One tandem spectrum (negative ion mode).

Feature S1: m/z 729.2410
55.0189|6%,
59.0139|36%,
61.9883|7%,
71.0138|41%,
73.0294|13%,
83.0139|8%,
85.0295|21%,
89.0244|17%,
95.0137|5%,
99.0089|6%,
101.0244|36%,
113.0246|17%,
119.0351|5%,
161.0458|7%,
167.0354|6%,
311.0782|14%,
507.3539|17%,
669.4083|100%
By mass alone: 161.0458 C6H9O5-, 119.0351 C4H7O4-, 113.0246 C5H5O3-, 101.0244 C4H5O3-, 99.0089 C4H3O3-, 95.0137 C5H3O2-, 89.0244 C3H5O3-, 85.0295 C4H5O2-, 83.0139 C4H3O2-, 73.0294 C3H5O2-, 71.0138 C3H3O2-, 59.0139 C2H3O2-, 55.0189 C3H3O-. Commonly read as 113.0246 (hexuronic acid or hexose fragment), 89.0244 (lactate), though other structures fit. CE 27.5.

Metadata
Species named by the depositors: Crataegus pinnatifida
Acquired on: Q Exactive
Data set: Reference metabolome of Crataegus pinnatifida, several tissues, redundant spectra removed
